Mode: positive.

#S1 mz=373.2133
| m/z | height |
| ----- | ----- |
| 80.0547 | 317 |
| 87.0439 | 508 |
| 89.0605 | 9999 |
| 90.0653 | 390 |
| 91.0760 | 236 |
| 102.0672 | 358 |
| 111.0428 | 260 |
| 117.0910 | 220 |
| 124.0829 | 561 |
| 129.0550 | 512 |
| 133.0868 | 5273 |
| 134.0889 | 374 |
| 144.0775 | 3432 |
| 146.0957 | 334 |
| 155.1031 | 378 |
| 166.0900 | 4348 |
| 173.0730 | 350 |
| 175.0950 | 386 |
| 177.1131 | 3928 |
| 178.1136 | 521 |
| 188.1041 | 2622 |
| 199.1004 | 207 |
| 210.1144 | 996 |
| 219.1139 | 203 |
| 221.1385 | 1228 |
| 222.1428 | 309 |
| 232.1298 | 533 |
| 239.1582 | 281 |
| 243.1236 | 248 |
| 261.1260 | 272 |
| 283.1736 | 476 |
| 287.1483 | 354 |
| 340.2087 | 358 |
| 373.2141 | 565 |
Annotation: Likely magnesium adduct ion: MgC11H33N4O8+. Retention time: 4.7 min.

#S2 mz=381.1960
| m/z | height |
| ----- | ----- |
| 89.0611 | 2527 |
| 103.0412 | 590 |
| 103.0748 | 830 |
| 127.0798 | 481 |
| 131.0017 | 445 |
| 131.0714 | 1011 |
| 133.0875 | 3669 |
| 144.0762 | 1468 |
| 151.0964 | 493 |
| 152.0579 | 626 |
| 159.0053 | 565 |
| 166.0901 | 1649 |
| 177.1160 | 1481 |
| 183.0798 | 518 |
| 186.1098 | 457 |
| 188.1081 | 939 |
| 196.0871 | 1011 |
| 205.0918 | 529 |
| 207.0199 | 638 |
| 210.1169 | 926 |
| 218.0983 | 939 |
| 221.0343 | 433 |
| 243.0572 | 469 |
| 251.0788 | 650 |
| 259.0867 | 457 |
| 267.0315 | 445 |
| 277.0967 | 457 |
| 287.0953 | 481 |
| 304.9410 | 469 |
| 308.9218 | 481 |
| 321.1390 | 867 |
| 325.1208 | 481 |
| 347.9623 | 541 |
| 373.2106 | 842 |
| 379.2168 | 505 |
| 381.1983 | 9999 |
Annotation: Fragments with one fitting formula: 133.0875 C6H13O3+, 131.0714 C6H11O3+, 89.0611 C4H9O2+. Often a marker: 133.0875 (polyethylene glycol unit), 89.0611 (polyethylene glycol unit); isomers are possible. Formula: undetermined. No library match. Retention time: 4.7 min.

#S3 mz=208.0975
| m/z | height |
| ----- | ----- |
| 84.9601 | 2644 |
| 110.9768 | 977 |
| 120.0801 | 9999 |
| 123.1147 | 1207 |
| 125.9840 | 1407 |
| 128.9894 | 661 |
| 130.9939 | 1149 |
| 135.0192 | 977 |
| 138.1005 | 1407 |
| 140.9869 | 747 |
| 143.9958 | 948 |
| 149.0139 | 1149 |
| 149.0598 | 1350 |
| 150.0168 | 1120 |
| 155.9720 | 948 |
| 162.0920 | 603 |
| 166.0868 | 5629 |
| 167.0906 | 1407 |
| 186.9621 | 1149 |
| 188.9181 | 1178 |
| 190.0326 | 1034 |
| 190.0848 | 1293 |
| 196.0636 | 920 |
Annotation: Likely formula C11H13NO3 ([M+H]+, ion C11H14NO3+). Retention time: 4.1 min.

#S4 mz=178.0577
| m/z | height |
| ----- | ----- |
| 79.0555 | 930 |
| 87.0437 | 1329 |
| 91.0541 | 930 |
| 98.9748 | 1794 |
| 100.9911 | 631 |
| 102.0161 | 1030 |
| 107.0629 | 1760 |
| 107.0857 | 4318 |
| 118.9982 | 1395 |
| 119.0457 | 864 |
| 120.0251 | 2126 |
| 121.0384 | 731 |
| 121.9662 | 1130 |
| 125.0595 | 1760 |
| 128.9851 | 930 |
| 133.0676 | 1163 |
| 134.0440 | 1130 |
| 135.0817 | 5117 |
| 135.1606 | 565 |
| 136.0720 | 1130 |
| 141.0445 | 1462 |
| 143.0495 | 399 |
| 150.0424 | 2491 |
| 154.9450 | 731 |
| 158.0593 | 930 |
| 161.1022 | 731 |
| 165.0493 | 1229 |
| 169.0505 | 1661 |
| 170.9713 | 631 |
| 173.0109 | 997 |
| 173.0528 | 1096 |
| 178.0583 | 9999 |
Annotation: Fragments with one fitting formula: 87.0437 C4H7O2+. Formula: undetermined. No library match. Retention time: 4.5 min.

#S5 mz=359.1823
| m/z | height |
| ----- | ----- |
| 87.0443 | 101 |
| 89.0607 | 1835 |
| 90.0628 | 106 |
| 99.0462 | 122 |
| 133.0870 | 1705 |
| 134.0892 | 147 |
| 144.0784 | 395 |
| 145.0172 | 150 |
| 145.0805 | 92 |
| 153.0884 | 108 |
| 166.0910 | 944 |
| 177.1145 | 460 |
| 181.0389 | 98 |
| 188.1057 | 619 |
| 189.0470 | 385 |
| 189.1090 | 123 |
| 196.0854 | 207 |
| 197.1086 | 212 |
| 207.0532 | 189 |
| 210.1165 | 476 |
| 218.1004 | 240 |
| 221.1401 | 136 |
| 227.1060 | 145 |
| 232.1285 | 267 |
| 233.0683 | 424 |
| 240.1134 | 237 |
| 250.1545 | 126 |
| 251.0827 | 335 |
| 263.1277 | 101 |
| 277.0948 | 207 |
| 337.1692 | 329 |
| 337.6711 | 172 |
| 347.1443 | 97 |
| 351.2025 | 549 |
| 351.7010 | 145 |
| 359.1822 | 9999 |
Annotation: Fragments with one fitting formula: 133.0870 C6H13O3+, 89.0607 C4H9O2+, 87.0443 C4H7O2+. Often a marker: 133.0870 (polyethylene glycol unit), 89.0607 (polyethylene glycol unit); isomers are possible. Formula: undetermined. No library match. Retention time: 4.6 min.

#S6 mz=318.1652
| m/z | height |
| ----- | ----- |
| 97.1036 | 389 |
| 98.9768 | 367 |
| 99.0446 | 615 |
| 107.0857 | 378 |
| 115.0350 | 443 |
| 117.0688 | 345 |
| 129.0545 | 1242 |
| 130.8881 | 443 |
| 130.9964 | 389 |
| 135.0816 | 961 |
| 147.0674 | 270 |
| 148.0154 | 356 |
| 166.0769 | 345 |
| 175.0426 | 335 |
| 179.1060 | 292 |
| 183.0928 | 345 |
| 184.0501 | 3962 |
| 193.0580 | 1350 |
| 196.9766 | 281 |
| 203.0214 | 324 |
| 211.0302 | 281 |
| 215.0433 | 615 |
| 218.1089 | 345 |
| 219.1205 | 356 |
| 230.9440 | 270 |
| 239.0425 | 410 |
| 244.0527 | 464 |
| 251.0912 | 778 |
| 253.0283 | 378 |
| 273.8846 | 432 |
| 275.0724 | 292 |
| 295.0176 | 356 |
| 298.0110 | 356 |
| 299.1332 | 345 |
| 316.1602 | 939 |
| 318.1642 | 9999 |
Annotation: Fragments with one fitting formula: 135.0816 C9H11O+, 107.0857 C8H11+. Formula: undetermined. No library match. Retention time: 4.4 min.

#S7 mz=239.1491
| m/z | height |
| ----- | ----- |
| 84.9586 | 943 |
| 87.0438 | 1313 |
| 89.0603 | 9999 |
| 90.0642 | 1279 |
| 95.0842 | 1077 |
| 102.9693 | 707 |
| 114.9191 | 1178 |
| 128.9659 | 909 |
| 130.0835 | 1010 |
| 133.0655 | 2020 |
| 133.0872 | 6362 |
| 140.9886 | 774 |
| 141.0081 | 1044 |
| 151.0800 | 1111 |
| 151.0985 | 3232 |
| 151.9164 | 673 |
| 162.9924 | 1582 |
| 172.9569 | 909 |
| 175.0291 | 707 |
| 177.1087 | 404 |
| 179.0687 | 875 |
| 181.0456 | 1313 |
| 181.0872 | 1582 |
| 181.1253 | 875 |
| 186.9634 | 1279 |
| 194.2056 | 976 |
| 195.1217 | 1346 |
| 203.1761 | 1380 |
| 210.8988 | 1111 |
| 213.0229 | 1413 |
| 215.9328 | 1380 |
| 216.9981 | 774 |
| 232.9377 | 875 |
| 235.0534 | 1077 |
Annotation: Likely formula C10H22O6 ([M+H]+, ion C10H23O6+). Retention time: 3.3 min.

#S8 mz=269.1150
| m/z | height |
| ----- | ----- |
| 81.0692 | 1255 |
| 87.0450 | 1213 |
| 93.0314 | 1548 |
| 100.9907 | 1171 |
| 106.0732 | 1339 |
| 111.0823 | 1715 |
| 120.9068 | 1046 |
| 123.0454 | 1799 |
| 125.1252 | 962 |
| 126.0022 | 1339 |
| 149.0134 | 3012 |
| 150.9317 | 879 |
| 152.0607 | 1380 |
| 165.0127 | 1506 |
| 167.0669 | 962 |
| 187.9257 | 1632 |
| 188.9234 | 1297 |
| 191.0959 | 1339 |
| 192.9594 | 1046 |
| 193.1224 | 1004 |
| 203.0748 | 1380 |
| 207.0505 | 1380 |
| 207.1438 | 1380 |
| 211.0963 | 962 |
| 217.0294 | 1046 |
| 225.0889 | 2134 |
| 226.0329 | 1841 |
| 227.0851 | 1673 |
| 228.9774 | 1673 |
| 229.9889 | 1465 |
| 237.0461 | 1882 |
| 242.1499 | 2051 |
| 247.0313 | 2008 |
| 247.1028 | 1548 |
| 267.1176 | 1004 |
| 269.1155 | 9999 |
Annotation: Fragments with one fitting formula: 123.0454 C7H7O2+, 87.0450 C4H7O2+. Formula: undetermined. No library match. Retention time: 4.0 min.

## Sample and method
Species: Mus musculus
Instrument: maXis 4G
Preparation in this study: Plasma extracted with 100% methanol, lyophilized, resuspended in 50:50 methanol:water; undiluted and 10x dilution injected; LC-MS/MS on maXis 4G qTOF.
Extract: methanol
Dose: undiluted
Setting: germ-free
Material: peripheral blood plasma
Dataset: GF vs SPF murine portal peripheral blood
